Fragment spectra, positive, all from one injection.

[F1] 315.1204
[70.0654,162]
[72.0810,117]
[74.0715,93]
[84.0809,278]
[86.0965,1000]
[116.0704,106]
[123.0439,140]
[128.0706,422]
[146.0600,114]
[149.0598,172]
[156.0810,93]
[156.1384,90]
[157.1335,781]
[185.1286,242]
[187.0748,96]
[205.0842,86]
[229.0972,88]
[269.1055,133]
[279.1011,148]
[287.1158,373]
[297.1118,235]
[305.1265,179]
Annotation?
Likely calcium adduct ion: CaC12H23N2O5+. Eluted at 132 s.

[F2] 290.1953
[55.0547,196] C4H7+
[60.0449,345] C2H6NO+
[67.0545,237] C5H7+
[69.0702,208] C5H9+
[70.0654,473] C4H8N+
[72.0810,201] C4H10N+
[81.0700,339] C6H9+
[84.0809,696] C5H10N+
[86.0965,1000] C5H12N+
[93.0698,205] C7H9+
[95.0855,280] C7H11+
[110.0711,370]
[111.0440,199] C6H7O2+
[120.0804,219] C8H10N+
[121.1007,218]
[133.1009,205]
[152.0708,237] C8H10NO2+
[219.1128,567]
[230.1752,317] C12H24NO3+ (loss of C2H4O2)
[235.1337,220]
[243.1499,238]
[271.0925,208]
Best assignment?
Best ion formula, uncertain: C14H28NO5+. This ion alone may not settle the call. Eluted at 133 s.

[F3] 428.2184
[70.0654,401] C4H8N+
[72.0810,402] C4H10N+
[84.0444,40] C4H6NO+
[84.0809,107] C5H10N+
[86.0965,211] C5H12N+
[110.0712,42] C5H8N3+
[116.0706,1000] C5H10NO2+
[120.0807,468] C8H10N+
[121.0842,53]
[136.0617,61]
[136.0756,50] C8H10NO+
[151.0502,53] C7H7N2O2+
[169.0430,124]
[180.1014,67] C10H14NO2+
[182.0806,48] C9H12NO3+
[197.0377,359]
[215.0483,92]
[219.1490,250] C13H19N2O+
[229.1542,67] C11H21N2O3+
[247.1436,65] C14H19N2O2+
[268.1108,143] C20H14N+
[296.1057,99] C21H14NO+
Which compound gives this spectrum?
[M+H]+ of C23H29N3O5; a weak lead is Val-Phe-Tyr, CC(C)C(N)C(=O)NC(Cc1ccccc1)C(=O)NC(Cc1ccc(O)cc1)C(=O)O or something close to it. Class: Polypeptides. Eluted at 135 s.
Structure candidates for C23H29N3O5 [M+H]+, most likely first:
- 0.58 Val-Phe-Tyr, CC(C)C(N)C(=O)NC(Cc1ccccc1)C(=O)NC(Cc1ccc(O)cc1)C(=O)O
- 0.09 Phe-Val-Tyr, CC(C)C(NC(=O)C(N)Cc1ccccc1)C(=O)NC(Cc1ccc(O)cc1)C(=O)O
- 0.33 none of these

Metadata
Organism: Mus musculus
Instrument: Q Exactive
Study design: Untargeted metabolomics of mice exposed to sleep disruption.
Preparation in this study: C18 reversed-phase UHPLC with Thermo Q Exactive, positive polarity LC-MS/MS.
Treatment: sleep disruption (group not specified)
Method: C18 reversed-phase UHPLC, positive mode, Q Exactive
Strain: C57BL/6N
Project: ONR MouseStudy
Accession: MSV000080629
